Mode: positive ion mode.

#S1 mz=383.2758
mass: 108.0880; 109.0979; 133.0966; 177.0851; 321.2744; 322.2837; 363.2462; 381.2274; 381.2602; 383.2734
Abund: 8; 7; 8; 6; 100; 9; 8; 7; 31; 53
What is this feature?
Ranked ion formulas (unconfirmed): C18H35N6O3+ (64% of fragment height). By mass alone: 133.0966 C5H13N2O2+. Retention 4.6 min.

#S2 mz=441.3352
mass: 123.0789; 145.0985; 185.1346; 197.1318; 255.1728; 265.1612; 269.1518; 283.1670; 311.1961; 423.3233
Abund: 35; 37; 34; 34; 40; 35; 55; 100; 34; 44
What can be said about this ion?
Tentative composition C29H45O3+. Much of the strong signal is not assigned to this ion. Retention 4.7 min.

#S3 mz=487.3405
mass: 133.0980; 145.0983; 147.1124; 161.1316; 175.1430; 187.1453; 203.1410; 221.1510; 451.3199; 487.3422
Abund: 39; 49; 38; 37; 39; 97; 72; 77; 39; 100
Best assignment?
The ion is C30H47O5+. A better scan would help confirm this. Much of the strong signal is not assigned to this ion. Retention 4.5 min.

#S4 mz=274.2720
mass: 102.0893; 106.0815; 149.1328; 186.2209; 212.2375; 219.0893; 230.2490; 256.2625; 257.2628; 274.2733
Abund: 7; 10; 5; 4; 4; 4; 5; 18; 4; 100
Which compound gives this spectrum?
The ion is C16H36NO2+. A better scan would help confirm this. Retention 5.0 min.

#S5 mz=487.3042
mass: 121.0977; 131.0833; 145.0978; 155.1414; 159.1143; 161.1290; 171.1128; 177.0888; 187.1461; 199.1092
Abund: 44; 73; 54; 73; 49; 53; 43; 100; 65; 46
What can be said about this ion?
Tentative composition C29H43O6+. A better scan would help confirm this. Much of the strong signal is not assigned to this ion. Retention 4.8 min.

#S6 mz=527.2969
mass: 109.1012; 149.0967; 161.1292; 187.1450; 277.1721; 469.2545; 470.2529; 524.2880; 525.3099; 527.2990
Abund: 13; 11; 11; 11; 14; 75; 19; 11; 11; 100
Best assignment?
Tentative composition C29H44NaO7+. Confidence 0.60. Retention 4.8 min.
Peaks: 527.2990 precursor; 469.2545 C26H38NaO6+ loss of C3H6O; 149.0967 C10H13O+; 109.1012 C8H13+

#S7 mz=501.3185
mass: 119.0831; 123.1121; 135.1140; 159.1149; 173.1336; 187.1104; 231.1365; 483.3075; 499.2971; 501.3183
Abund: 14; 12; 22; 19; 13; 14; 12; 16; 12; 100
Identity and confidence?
Tentative composition C28H46NaO6+. Retention 4.6 min.

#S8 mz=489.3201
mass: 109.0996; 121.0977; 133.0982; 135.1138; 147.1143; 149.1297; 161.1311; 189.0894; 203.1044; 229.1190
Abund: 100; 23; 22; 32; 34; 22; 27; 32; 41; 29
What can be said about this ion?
Tentative composition C29H45O6+. A better scan would help confirm this. Much of the strong signal is not assigned to this ion. Retention 5.0 min.

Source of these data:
Species: Atta texana
Mass spectrometer: maXis
Material: fungus garden
Setting: fungus garden layer B
Method: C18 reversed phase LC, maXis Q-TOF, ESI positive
Extract: dichloromethane-methanol (2:1)
Title: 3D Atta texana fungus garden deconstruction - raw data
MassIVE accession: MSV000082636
